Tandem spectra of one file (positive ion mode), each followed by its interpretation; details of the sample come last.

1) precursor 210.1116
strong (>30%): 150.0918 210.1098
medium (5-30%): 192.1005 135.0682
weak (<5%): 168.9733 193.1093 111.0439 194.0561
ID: Ion C11H16NO3+, likely [M+H]+ of C11H15NO3; structure open. Confidence 0.85. Eluted at 1.5 min.
Peak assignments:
  111.0439 C6H7O2+ loss of C5H9NO
  150.0918 C9H12NO+ loss of C2H4O2
  192.1005 C11H14NO2+ loss of H2O
  210.1098 C11H16NO3+ precursor

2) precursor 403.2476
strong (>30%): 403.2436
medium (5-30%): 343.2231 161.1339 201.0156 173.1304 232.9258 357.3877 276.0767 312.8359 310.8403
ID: Tentative composition C22H36NaO5+. This scan alone may not settle the call. Eluted at 7.7 min.

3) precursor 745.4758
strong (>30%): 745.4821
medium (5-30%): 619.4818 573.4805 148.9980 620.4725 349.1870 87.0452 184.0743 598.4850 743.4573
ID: Low-mass fragments fit 87.0452 C4H7O2+. Eluted at 12.0 min.

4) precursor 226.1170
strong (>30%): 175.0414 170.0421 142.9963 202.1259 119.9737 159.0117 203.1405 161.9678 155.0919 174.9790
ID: Not annotated. Eluted at 8.2 min.

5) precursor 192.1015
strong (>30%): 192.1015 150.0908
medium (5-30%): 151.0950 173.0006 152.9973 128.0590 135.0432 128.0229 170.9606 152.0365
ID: Ion formula C11H14NO2+; adduct and structure open. Eluted at 1.5 min.

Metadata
Organism or sample type: Citrus sinensis
Instrument: maXis 4G
Preparation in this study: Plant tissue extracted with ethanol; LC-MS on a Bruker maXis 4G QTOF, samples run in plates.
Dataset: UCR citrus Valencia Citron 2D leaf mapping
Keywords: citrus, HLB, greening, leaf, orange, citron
